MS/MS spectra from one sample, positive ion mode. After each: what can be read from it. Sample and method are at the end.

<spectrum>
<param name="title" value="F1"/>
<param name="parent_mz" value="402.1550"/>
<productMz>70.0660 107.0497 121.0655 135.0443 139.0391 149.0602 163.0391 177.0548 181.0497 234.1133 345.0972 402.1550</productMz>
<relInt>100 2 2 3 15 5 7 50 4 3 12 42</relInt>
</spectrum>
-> Tentative composition C21H24NO7+. Collision energy 27.5.
Peak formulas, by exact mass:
- 70.0660 C4H8N+
- 139.0391 C7H7O3+
- 149.0602 C9H9O2+
- 163.0391 C9H7O3+
- 177.0548 C10H9O3+
- 345.0972 C18H17O7+
- 402.1550 precursor
Candidates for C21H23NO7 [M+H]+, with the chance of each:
- 0.11 Oc1cc(C2Oc3c(c(O)cc(O)c3C3CCN3C3CC3)CC2O)cc(O)c1O (in silico)
- 0.89 none of these

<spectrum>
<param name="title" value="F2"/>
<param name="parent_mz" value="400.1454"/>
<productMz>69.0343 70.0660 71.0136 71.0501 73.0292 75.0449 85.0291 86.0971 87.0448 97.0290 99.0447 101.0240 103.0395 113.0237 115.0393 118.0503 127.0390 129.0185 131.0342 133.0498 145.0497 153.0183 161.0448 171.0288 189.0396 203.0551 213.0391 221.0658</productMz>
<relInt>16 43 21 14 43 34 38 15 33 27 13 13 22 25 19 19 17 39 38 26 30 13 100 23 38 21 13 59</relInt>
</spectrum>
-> Tentative composition C14H26NO12+. Collision energy 27.5.
Peak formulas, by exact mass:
- 69.0343 C4H5O+
- 71.0136 C3H3O2+
- 71.0501 C4H7O+
- 73.0292 C3H5O2+
- 75.0449 C3H7O2+
- 85.0291 C4H5O2+
- 87.0448 C4H7O2+
- 97.0290 C5H5O2+
- 99.0447 C5H7O2+
- 101.0240 C4H5O3+
- 103.0395 C4H7O3+
- 113.0237 C5H5O3+
- 115.0393 C5H7O3+
- 127.0390 C6H7O3+
- 129.0185 C5H5O4+
- 131.0342 C5H7O4+
- 133.0498 C5H9O4+
- 145.0497 C6H9O4+
- 153.0183 C7H5O4+
- 161.0448 C6H9O5+
- 171.0288 C7H7O5+
- 189.0396 C7H9O6+
- 203.0551 C8H11O6+
- 213.0391 C9H9O6+
- 221.0658 C8H13O7+

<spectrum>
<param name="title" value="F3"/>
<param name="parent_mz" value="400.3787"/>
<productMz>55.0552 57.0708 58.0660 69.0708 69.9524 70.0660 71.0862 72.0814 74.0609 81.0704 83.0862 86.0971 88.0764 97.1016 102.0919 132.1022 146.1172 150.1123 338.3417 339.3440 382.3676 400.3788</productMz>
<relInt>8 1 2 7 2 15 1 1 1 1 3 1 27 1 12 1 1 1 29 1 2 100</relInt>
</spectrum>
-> Likely formula C24H49NO3 ([M+H]+, ion C24H50NO3+). Likely class: Organonitrogen compounds. Collision energy 27.5.
Peak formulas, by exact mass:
- 55.0552 C4H7+
- 57.0708 C4H9+
- 58.0660 C3H8N+
- 69.0708 C5H9+
- 70.0660 C4H8N+
- 83.0862 C6H11+
- 88.0764 C4H10NO+
- 97.1016 C7H13+
- 102.0919 C5H12NO+
- 132.1022 C6H14NO2+
- 338.3417 C22H44NO+
- 400.3788 precursor
Candidates, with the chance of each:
- 0.34 CCCCCCCCC=CCCCCCCCCN(CCO)CCOCCO as [M+H]+
- 0.04 tris(2-hydroxyethyl)-[(Z)-octadec-9-enyl]azanium, CCCCCCCCC=CCCCCCCCC[N+](CCO)(CCO)CCO as [M]+
- 0.62 none of these

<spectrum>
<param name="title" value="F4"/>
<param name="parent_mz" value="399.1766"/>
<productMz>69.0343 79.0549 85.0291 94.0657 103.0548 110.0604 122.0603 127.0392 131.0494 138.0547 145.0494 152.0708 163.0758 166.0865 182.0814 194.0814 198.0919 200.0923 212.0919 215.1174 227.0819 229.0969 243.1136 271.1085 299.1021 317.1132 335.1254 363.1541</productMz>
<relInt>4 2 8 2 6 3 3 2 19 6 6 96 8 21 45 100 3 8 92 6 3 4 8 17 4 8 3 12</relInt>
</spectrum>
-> Tentative composition C18H27N2O8+. Collision energy 27.5.
Peak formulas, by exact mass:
- 69.0343 C4H5O+
- 85.0291 C4H5O2+
- 103.0548 C8H7+
- 131.0494 C9H7O+
- 138.0547 C7H8NO2+
- 145.0494 C6H9O4+
- 152.0708 C8H10NO2+
- 163.0758 C10H11O2+
- 166.0865 C9H12NO2+
- 182.0814 C9H12NO3+
- 194.0814 C10H12NO3+
- 200.0923 C9H14NO4+
- 212.0919 C10H14NO4+
- 271.1085 C15H15N2O3+
- 317.1132 C16H17N2O5+

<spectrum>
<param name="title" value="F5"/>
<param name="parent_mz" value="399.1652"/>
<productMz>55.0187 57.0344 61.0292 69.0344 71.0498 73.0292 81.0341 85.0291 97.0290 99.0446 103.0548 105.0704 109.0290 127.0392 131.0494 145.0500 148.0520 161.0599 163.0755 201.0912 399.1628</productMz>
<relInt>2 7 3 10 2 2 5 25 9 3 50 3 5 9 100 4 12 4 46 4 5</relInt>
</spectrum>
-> [M+H-H2O]+ of C19H28O10; a weak lead is COc1cc(C=CCO)ccc1OC(CO)COC1OC(CO)C(O)C(O)C1O or something close to it. Collision energy 27.5.
Peak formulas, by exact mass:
- 57.0344 C3H5O+
- 69.0344 C4H5O+
- 81.0341 C5H5O+
- 85.0291 C4H5O2+
- 97.0290 C5H5O2+
- 103.0548 C8H7+
- 109.0290 C6H5O2+
- 127.0392 C6H7O3+
- 131.0494 C9H7O+
- 145.0500 C6H9O4+
- 148.0520 C9H8O2+•
- 163.0755 C10H11O2+
- 399.1628 precursor
Candidates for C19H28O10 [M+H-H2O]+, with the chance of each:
- 0.14 COc1cc(C=CCO)ccc1OC(CO)COC1OC(CO)C(O)C(O)C1O
- 0.04 COc1cc(C=CCOC(CO)COC2OC(CO)C(O)C(O)C2O)ccc1O
- 0.82 none of these

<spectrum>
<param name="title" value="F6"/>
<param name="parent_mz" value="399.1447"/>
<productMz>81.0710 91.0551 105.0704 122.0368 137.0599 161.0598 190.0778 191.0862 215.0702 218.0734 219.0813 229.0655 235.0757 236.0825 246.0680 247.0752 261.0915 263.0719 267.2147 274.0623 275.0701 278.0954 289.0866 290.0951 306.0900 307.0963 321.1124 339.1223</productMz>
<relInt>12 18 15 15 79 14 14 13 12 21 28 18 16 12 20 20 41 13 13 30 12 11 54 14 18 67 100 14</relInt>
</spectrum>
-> [M+H]+ of C22H22O7; a weak lead is COc1cc(C2Oc3c(OC)cc(C=CC=O)cc3C2COC(C)=O)ccc1O or something close to it. Collision energy 27.5.
Peak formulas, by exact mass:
- 81.0710 C6H9+
- 91.0551 C7H7+
- 105.0704 C8H9+
- 122.0368 C7H6O2+•
- 137.0599 C8H9O2+
- 161.0598 C10H9O2+
- 190.0778 C15H10+•
- 191.0862 C15H11+
- 215.0702 C13H11O3+
- 218.0734 C16H10O+•
- 219.0813 C16H11O+
- 235.0757 C16H11O2+
- 246.0680 C17H10O2+•
- 247.0752 C17H11O2+
- 261.0915 C18H13O2+
- 263.0719 C17H11O3+
- 278.0954 C18H14O3+•
- 289.0866 C19H13O3+
- 290.0951 C19H14O3+•
- 306.0900 C19H14O4+•
- 307.0963 C19H15O4+
- 321.1124 C20H17O4+
Candidates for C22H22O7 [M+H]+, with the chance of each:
- 0.38 COc1cc(C2Oc3c(OC)cc(C=CC=O)cc3C2COC(C)=O)ccc1O
- 0.62 none of these

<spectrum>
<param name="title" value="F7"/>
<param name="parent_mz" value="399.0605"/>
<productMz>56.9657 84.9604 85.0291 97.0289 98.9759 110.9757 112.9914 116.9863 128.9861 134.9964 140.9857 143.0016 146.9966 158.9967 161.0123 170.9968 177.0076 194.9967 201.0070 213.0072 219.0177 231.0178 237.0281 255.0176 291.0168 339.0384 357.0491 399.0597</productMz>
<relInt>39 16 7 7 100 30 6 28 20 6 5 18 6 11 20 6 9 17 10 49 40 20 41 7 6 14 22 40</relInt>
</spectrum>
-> Reads as calcium adduct ion (CaC15H19O10+). Collision energy 27.5.

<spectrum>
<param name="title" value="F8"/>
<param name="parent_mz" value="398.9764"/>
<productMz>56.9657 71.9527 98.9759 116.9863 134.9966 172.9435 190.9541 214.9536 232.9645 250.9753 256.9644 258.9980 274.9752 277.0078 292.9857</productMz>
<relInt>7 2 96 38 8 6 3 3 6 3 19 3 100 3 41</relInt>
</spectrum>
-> Likely inorganic or metal-containing ion. Collision energy 27.5.

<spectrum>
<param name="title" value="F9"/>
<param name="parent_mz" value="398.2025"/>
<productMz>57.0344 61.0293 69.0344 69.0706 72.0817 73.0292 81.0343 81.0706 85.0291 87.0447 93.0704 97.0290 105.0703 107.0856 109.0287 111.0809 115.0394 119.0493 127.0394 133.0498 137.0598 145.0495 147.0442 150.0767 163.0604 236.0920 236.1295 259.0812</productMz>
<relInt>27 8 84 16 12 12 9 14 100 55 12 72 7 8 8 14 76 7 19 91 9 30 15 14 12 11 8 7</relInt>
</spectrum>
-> [M+NH4]+ of C16H28O10; a weak lead is 3-Methyl-3-butenyl apiosyl-(1->6)-glucoside, C=C(C)CCOC1OC(COC2OCC(O)(CO)C2O)C(O)C(O)C1O or something close to it. Collision energy 27.5.
Peak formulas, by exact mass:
- 57.0344 C3H5O+
- 61.0293 C2H5O2+
- 69.0344 C4H5O+
- 69.0706 C5H9+
- 73.0292 C3H5O2+
- 81.0343 C5H5O+
- 81.0706 C6H9+
- 85.0291 C4H5O2+
- 87.0447 C4H7O2+
- 93.0704 C7H9+
- 97.0290 C5H5O2+
- 105.0703 C8H9+
- 107.0856 C8H11+
- 109.0287 C6H5O2+
- 111.0809 C7H11O+
- 115.0394 C5H7O3+
- 119.0493 C8H7O+
- 127.0394 C6H7O3+
- 133.0498 C5H9O4+
- 137.0598 C8H9O2+
- 145.0495 C6H9O4+
- 147.0442 C9H7O2+
- 150.0767 C5H12NO4+
- 163.0604 C6H11O5+
- 236.1295 C13H18NO3+
Candidates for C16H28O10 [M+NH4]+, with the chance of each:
- 0.10 3-Methyl-3-butenyl apiosyl-(1->6)-glucoside, C=C(C)CCOC1OC(COC2OCC(O)(CO)C2O)C(O)C(O)C1O
- 0.90 none of these

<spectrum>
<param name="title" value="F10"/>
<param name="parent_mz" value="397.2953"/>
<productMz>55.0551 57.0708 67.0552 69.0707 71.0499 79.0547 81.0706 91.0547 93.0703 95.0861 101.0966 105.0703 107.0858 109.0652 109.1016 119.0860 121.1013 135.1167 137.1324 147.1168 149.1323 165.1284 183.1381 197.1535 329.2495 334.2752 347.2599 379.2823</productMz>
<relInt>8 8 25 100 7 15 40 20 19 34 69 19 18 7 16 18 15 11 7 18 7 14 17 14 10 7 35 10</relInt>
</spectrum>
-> Likely formula C23H40O5 ([M+H]+, ion C23H41O5+). Collision energy 27.5.
Peak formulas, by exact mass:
- 55.0551 C4H7+
- 57.0708 C4H9+
- 67.0552 C5H7+
- 69.0707 C5H9+
- 71.0499 C4H7O+
- 79.0547 C6H7+
- 81.0706 C6H9+
- 91.0547 C7H7+
- 93.0703 C7H9+
- 95.0861 C7H11+
- 101.0966 C6H13O+
- 105.0703 C8H9+
- 107.0858 C8H11+
- 109.0652 C7H9O+
- 109.1016 C8H13+
- 119.0860 C9H11+
- 121.1013 C9H13+
- 135.1167 C10H15+
- 137.1324 C10H17+
- 147.1168 C11H15+
- 149.1323 C11H17+
- 165.1284 C11H17O+
- 183.1381 C11H19O2+
- 197.1535 C12H21O2+
- 329.2495 C22H33O2+
- 347.2599 C22H35O3+

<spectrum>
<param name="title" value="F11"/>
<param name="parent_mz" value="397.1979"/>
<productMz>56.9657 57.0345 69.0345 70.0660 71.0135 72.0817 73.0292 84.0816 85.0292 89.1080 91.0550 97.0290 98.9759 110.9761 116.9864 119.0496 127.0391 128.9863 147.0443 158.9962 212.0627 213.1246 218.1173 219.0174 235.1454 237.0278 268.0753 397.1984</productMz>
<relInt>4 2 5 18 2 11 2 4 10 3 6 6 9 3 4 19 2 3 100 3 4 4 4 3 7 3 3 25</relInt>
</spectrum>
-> Likely formula C19H28N2O7 ([M+H]+, ion C19H29N2O7+). Collision energy 27.5.
Peak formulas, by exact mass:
- 69.0345 C4H5O+
- 70.0660 C4H8N+
- 72.0817 C4H10N+
- 84.0816 C5H10N+
- 85.0292 C4H5O2+
- 91.0550 C7H7+
- 97.0290 C5H5O2+
- 119.0496 C8H7O+
- 147.0443 C9H7O2+
- 235.1454 C13H19N2O2+
- 397.1984 precursor
Candidates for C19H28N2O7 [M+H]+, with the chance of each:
- 0.12 NCCCCNC(=O)C=Cc1ccc(OC2OC(CO)C(O)C(O)C2O)cc1 (in silico)
- 0.05 NCCCCNC(=O)C=Cc1ccc(OC2C(CO)OC(O)C(O)C2O)cc1 (in silico)
- 0.83 none of these

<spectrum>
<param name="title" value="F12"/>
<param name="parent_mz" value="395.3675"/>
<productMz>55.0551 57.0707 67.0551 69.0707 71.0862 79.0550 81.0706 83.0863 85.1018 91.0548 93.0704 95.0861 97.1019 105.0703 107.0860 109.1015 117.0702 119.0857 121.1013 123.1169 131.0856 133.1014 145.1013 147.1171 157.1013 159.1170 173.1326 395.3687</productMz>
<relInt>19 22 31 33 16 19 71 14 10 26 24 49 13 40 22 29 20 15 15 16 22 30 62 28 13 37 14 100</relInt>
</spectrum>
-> Likely formula C29H50O2 ([M+H-2H2O]+, ion C29H47+). Likely class: Steroids and steroid derivatives. Collision energy 27.5.
Peak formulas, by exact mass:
- 55.0551 C4H7+
- 57.0707 C4H9+
- 67.0551 C5H7+
- 69.0707 C5H9+
- 71.0862 C5H11+
- 79.0550 C6H7+
- 81.0706 C6H9+
- 83.0863 C6H11+
- 85.1018 C6H13+
- 91.0548 C7H7+
- 93.0704 C7H9+
- 95.0861 C7H11+
- 97.1019 C7H13+
- 105.0703 C8H9+
- 107.0860 C8H11+
- 109.1015 C8H13+
- 117.0702 C9H9+
- 119.0857 C9H11+
- 121.1013 C9H13+
- 123.1169 C9H15+
- 131.0856 C10H11+
- 133.1014 C10H13+
- 145.1013 C11H13+
- 147.1171 C11H15+
- 157.1013 C12H13+
- 159.1170 C12H15+
- 173.1326 C13H17+
- 395.3687 precursor

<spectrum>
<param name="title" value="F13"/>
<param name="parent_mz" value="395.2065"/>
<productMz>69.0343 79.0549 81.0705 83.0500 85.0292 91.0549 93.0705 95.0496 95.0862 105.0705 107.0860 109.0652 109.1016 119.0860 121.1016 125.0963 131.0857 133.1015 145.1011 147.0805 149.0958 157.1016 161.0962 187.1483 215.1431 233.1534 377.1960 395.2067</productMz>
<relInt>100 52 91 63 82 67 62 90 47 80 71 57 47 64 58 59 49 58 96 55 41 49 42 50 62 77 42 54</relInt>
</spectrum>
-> Likely formula C21H30O7 ([M+H]+, ion C21H31O7+). Collision energy 27.5.
Peak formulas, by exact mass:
- 69.0343 C4H5O+
- 79.0549 C6H7+
- 81.0705 C6H9+
- 83.0500 C5H7O+
- 85.0292 C4H5O2+
- 91.0549 C7H7+
- 93.0705 C7H9+
- 95.0496 C6H7O+
- 95.0862 C7H11+
- 105.0705 C8H9+
- 107.0860 C8H11+
- 109.0652 C7H9O+
- 109.1016 C8H13+
- 119.0860 C9H11+
- 121.1016 C9H13+
- 125.0963 C8H13O+
- 131.0857 C10H11+
- 133.1015 C10H13+
- 145.1011 C11H13+
- 147.0805 C10H11O+
- 149.0958 C10H13O+
- 157.1016 C12H13+
- 161.0962 C11H13O+
- 187.1483 C14H19+
- 215.1431 C15H19O+
- 233.1534 C15H21O2+
- 377.1960 C21H29O6+
- 395.2067 precursor

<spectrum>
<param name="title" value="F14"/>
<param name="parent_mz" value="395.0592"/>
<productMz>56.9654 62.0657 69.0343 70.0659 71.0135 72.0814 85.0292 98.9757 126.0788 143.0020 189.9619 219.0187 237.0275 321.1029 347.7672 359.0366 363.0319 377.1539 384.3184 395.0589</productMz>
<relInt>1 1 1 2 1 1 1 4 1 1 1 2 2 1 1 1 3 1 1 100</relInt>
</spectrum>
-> Fragments with one fitting formula: 85.0292 C4H5O2+, 72.0814 C4H10N+, 71.0135 C3H3O2+, 70.0659 C4H8N+, 69.0343 C4H5O+. Often a marker: 70.0659 (proline immonium); isomers are possible. Collision energy 27.5.

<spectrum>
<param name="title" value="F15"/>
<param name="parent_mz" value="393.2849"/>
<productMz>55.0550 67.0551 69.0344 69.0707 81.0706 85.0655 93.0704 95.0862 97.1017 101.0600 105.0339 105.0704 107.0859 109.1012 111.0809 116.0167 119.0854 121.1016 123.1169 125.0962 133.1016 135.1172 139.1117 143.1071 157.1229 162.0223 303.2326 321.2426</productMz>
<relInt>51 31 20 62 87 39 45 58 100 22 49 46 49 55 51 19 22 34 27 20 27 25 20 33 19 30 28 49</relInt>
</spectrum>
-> Tentative composition C20H41O7+. Collision energy 27.5.
Peak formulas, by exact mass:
- 55.0550 C4H7+
- 67.0551 C5H7+
- 69.0344 C4H5O+
- 69.0707 C5H9+
- 81.0706 C6H9+
- 85.0655 C5H9O+
- 93.0704 C7H9+
- 95.0862 C7H11+
- 97.1017 C7H13+
- 101.0600 C5H9O2+
- 105.0339 C7H5O+
- 105.0704 C8H9+
- 107.0859 C8H11+
- 109.1012 C8H13+
- 111.0809 C7H11O+
- 119.0854 C9H11+
- 121.1016 C9H13+
- 123.1169 C9H15+
- 125.0962 C8H13O+
- 133.1016 C10H13+
- 135.1172 C10H15+
- 139.1117 C9H15O+
- 143.1071 C8H15O2+
- 157.1229 C9H17O2+
- 303.2326 C20H31O2+
- 321.2426 C20H33O3+

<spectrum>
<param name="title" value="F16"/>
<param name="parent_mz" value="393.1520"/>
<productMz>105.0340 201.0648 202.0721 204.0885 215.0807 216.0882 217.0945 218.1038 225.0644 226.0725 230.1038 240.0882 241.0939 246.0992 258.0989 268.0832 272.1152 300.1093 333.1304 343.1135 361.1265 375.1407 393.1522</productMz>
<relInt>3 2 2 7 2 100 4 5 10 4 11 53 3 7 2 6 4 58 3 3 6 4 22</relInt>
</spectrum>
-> [M+H]+ of C16H20N6O6; best candidate, uncertain: COC(=O)NC(C(=O)OC)C(O)Cc1c(C)nc2n(C)c3nc[nH]c3c(=O)n12. Likely class: Carboxylic acids and derivatives. Collision energy 27.5.
Peak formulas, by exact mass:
- 204.0885 C9H10N5O+
- 246.0992 C11H12N5O2+
- 300.1093 C14H14N5O3+
- 361.1265 C15H17N6O5+
- 393.1522 precursor
Candidates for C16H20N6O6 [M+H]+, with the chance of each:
- 0.66 COC(=O)NC(C(=O)OC)C(O)Cc1c(C)nc2n(C)c3nc[nH]c3c(=O)n12
- 0.03 COC(=O)NC(CC(O)c1c(C)nc2n(C)c3nc[nH]c3c(=O)n12)C(=O)OC (in silico)
- 0.31 none of these

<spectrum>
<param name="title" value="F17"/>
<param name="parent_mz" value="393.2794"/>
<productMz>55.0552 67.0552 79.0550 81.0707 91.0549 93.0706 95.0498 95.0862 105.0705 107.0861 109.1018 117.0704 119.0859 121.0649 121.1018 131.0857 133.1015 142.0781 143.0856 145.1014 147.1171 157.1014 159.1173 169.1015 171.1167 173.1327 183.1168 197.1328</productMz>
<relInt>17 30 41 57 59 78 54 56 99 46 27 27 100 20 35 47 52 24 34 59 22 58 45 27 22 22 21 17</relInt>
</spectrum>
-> Likely formula C27H36O2 ([M+H]+, ion C27H37O2+). Likely class: Prenol lipids. Collision energy 27.5.
Peak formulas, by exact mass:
- 55.0552 C4H7+
- 67.0552 C5H7+
- 79.0550 C6H7+
- 81.0707 C6H9+
- 91.0549 C7H7+
- 93.0706 C7H9+
- 95.0498 C6H7O+
- 95.0862 C7H11+
- 105.0705 C8H9+
- 107.0861 C8H11+
- 109.1018 C8H13+
- 117.0704 C9H9+
- 119.0859 C9H11+
- 121.0649 C8H9O+
- 121.1018 C9H13+
- 131.0857 C10H11+
- 133.1015 C10H13+
- 142.0781 C11H10+•
- 143.0856 C11H11+
- 145.1014 C11H13+
- 147.1171 C11H15+
- 157.1014 C12H13+
- 159.1173 C12H15+
- 169.1015 C13H13+
- 171.1167 C13H15+
- 173.1327 C13H17+
- 183.1168 C14H15+
- 197.1328 C15H17+
Candidates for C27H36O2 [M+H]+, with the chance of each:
- 0.37 3-hydroxy-10'-apo-alpha-carotenal, CC(C=CC=O)=CC=CC=C(C)C=CC=C(C)C=CC1C(C)=CC(O)CC1(C)C
- 0.63 none of these

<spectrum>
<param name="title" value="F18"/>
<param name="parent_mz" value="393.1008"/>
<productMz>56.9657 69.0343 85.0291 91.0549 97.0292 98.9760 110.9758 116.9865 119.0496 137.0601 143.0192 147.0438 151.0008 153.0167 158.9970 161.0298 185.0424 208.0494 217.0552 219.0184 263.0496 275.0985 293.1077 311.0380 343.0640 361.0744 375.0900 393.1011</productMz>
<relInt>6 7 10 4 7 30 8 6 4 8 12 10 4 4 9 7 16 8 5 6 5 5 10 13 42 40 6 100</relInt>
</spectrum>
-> Precursor loses H2O to 375.0900, CH4O to 361.0744. Fragments with one fitting formula: 97.0292 C5H5O2+, 91.0549 C7H7+, 85.0291 C4H5O2+. Collision energy 27.5.

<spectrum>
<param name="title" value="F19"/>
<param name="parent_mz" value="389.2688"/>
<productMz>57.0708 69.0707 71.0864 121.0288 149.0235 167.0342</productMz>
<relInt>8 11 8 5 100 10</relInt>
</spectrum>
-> Likely formula C24H36O4 ([M+H]+, ion C24H37O4+). Likely class: Benzene and substituted derivatives. Collision energy 27.5.
Peak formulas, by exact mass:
- 57.0708 C4H9+
- 69.0707 C5H9+
- 71.0864 C5H11+
- 121.0288 C7H5O2+
- 149.0235 C8H5O3+
- 167.0342 C8H7O4+
Candidates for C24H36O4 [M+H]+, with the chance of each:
- 0.14 2-O-(2-cyclohexylethyl) 1-O-octyl benzene-1,2-dicarboxylate, CCCCCCCCOC(=O)c1ccccc1C(=O)OCCC1CCCCC1
- 0.14 CCCCC(CC)COC(=O)c1ccccc1C(=O)OCCC1CCCCC1
- 0.05 2-O-(2-ethylcyclohexyl) 1-O-octyl benzene-1,2-dicarboxylate, CCCCCCCCOC(=O)c1ccccc1C(=O)OC1CCCCC1CC
- 0.67 none of these

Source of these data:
Source given for the study: Euonymus alatus
Instrument: Q Exactive
Study: Reference metabolome of Euonymus alatus, several tissues, redundant spectra removed
